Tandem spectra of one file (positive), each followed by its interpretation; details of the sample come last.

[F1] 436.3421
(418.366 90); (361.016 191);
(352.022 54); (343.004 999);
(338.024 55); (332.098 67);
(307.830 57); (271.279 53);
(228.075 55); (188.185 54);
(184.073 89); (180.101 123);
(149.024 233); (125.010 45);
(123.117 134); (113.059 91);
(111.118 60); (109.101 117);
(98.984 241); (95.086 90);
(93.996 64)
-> Best ion formula, uncertain: C26H46NO4+. The call may need more than this one scan. Much of the strong signal is not assigned to this ion. Retention time: 1897 s.

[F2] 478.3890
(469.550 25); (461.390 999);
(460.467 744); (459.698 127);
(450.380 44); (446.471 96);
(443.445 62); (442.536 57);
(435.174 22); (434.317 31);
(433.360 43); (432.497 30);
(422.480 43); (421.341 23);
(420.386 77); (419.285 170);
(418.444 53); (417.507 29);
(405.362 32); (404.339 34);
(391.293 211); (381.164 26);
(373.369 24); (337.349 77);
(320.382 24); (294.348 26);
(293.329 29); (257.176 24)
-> Best ion formula, uncertain: C29H52NO4+. Retention time: 1899 s.

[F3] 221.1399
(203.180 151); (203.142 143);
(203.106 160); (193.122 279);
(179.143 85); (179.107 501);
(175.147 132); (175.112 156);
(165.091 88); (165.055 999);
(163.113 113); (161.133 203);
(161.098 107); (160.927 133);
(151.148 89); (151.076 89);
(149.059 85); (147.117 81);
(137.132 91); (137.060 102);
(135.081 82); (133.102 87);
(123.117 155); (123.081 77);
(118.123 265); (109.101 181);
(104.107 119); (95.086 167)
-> Small ions: 161.133 C12H17+, 151.148 C11H19+, 118.123 C6H16NO+, 104.107 C5H14NO+. Retention time: 1905 s.

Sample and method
Source: Mus musculus; MERS coronavirus
Instrument: LTQ Orbitrap Velos
Preparation in this study: MPLEx chloroform/methanol extraction of lung homogenate; lipid (organic) phase analysed by LC-MS/MS on an LTQ Orbitrap Velos, positive mode, HSS T3 column.
Study design: Lipidomics of lungs from hDPP4 transgenic mice infected with mouse-adapted icMERS-CoV at two doses, compared with mock-infected controls, sampled on days 2, 4 and 7. The study is part of a multi-omics compendium of host responses to viral infection.
Time: day 2
Treatment: icMERS-CoV MA1 infection, 5x10^4 pfu
Method: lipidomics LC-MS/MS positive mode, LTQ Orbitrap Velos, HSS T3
Dose: 5x10^4 pfu
Material: lung
Strain: C57BL/6J-hDPP4
Dataset: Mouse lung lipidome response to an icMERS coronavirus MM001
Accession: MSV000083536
